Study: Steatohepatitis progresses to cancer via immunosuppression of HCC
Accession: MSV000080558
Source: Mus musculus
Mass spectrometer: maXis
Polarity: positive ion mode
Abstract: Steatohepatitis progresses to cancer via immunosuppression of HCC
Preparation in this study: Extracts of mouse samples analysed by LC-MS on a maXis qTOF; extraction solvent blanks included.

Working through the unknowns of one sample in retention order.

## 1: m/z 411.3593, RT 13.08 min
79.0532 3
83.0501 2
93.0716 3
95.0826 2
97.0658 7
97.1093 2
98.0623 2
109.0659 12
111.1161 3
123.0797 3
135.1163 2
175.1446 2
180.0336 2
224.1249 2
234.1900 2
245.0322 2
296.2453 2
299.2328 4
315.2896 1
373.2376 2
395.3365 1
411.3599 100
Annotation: Best ion formula, uncertain: C29H47O+. A better scan would help confirm this.

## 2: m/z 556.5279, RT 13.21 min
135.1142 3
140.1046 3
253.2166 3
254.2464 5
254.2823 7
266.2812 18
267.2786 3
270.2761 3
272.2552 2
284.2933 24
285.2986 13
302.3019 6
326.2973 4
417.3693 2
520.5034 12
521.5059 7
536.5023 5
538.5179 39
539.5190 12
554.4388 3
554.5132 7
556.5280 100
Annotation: Ion formula C34H70NO4+; adduct and structure open. Likely class: Sphingolipids.
Assigned peaks: m/z 556.5280 precursor; m/z 520.5034 C34H66NO2+ loss of 2 H2O; m/z 302.3019 C18H40NO2+; m/z 284.2933 C18H38NO+; m/z 272.2552 C16H34NO2+; m/z 270.2761 C17H36NO+; m/z 266.2812 C18H36N+; m/z 254.2823 C17H36N+; m/z 254.2464 C16H32NO+; m/z 140.1046 C8H14NO+; m/z 135.1142 C10H15+

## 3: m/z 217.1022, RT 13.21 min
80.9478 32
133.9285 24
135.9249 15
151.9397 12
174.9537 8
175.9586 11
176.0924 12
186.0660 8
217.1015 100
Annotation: Reads as inorganic or metal-containing ion. A better scan would help confirm this.

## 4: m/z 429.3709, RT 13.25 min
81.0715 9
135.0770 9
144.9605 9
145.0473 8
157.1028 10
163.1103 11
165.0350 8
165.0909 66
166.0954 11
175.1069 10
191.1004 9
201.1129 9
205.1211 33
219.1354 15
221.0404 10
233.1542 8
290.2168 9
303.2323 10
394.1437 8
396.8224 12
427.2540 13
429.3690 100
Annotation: Ion formula C29H49O2+; adduct and structure open.

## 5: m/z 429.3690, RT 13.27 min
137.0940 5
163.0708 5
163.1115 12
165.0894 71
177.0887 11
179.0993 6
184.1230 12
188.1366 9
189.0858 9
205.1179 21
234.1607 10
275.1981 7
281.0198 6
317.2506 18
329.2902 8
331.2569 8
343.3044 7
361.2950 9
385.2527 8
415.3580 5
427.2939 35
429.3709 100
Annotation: Best ion formula, uncertain: C29H49O2+.

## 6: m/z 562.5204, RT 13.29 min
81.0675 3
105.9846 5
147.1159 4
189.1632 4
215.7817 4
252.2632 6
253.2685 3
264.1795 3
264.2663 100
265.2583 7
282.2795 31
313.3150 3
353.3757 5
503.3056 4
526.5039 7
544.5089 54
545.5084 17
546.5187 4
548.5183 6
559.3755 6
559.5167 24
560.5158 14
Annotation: Ion formula C36H68NO3+; adduct and structure open. A better scan would help confirm this.

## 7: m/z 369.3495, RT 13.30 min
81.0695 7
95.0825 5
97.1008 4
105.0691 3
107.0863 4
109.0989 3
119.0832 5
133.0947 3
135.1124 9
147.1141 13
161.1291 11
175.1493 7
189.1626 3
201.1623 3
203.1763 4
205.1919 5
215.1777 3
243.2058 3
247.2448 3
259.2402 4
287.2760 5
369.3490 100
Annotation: Tentatively Cholesterol, CC(C)CCCC(C)C1CCC2C3CC=C4CC(O)CCC4(C)C3CCC12C (C27H46O, [M+H-H2O]+).

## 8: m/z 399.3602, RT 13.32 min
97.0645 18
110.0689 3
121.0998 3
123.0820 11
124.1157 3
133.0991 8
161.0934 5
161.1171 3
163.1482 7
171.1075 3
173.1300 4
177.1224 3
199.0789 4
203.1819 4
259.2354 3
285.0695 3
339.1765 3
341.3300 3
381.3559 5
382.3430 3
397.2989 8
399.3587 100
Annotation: Best ion formula, uncertain: C28H47O+.

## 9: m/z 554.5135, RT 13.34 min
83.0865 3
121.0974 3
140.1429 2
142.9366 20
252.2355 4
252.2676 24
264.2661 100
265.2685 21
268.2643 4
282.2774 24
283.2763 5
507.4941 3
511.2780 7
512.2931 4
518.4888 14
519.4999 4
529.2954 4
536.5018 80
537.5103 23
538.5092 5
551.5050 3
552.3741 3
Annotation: C34H68NO4+; most likely C34H67NO4 as [M+H]+. No structure assigned. A better scan would help confirm this.
Assigned peaks: m/z 536.5018 C34H66NO3+ loss of H2O; m/z 518.4888 C34H64NO2+ loss of 2 H2O; m/z 282.2774 C18H36NO+; m/z 264.2661 C18H34N+; m/z 252.2676 C17H34N+

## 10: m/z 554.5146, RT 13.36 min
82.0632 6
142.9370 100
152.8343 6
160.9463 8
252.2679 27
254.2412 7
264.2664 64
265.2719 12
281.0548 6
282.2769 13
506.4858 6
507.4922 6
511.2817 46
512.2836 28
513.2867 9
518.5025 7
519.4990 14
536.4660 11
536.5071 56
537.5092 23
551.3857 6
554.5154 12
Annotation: Best ion formula, uncertain: C34H68NO4+.

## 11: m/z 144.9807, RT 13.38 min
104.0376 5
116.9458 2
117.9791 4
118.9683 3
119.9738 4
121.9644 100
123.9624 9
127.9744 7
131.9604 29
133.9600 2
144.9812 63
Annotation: Reads as inorganic or metal-containing ion.

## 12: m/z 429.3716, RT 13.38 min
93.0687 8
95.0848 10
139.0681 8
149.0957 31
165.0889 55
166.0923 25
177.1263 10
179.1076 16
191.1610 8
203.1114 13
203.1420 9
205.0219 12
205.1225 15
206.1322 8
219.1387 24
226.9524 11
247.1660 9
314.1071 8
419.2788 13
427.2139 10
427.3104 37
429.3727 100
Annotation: Small ions: 95.0848 C7H11+, 93.0687 C7H9+.

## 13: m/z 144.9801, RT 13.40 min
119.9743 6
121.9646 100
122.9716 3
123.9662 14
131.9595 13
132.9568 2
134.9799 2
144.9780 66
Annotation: Reads as inorganic or metal-containing ion.

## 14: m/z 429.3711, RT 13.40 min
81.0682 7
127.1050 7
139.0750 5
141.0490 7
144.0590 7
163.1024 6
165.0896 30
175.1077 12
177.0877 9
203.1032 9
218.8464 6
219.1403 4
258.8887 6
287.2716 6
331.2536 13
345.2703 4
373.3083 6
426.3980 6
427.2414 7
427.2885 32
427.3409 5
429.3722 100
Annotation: Precursor loses C4H8 to 373.3083. Small ions: 139.0750 C8H11O2+.

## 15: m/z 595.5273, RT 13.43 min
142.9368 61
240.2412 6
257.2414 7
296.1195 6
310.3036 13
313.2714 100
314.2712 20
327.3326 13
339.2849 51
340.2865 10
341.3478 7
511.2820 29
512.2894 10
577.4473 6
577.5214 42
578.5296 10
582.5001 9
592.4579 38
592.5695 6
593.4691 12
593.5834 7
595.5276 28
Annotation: C37H71O5+; most likely C37H70O5 as [M+H]+. No structure assigned.

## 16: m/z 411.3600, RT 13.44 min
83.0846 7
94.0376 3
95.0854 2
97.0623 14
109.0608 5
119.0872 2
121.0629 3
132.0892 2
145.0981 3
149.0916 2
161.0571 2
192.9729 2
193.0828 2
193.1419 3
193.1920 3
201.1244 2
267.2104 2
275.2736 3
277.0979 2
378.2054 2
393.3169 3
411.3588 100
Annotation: Best ion formula, uncertain: C29H47O+.

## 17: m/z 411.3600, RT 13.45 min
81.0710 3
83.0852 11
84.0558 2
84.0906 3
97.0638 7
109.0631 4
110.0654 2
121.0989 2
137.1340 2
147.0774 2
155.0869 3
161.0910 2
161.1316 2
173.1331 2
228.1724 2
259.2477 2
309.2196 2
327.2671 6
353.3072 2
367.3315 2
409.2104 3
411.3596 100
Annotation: Best ion formula, uncertain: C29H47O+.

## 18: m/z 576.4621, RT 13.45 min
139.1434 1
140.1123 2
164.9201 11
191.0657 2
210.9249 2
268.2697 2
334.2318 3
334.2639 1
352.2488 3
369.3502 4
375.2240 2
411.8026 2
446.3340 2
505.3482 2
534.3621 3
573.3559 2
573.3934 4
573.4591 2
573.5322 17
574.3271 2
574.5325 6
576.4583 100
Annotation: Best ion formula, uncertain: C33H63NNaO5+. This ion alone may not settle the call.

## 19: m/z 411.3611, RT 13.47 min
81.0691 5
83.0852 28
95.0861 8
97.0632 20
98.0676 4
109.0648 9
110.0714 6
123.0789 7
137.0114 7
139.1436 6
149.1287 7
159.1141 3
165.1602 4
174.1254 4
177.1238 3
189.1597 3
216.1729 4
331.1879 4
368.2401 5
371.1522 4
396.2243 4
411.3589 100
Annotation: Best ion formula, uncertain: C29H47O+.

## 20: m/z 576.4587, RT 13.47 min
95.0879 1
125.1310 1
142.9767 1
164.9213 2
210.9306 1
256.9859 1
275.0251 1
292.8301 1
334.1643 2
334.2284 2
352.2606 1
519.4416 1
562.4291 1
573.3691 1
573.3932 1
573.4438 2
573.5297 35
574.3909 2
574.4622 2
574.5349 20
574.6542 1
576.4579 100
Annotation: Best ion formula, uncertain: C33H63NNaO5+.

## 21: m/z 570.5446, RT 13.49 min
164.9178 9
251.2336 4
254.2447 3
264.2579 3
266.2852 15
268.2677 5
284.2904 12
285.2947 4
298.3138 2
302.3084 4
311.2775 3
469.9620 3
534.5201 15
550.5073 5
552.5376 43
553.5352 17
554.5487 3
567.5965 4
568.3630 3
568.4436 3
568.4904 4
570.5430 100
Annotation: Ion formula C35H72NO4+; adduct and structure open.

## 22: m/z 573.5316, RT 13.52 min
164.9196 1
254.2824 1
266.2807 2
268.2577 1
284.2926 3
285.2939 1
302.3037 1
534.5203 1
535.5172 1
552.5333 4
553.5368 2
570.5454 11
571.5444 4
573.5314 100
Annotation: Ion formula C35H70N2NaO2+; adduct and structure open. This ion alone may not settle the call.
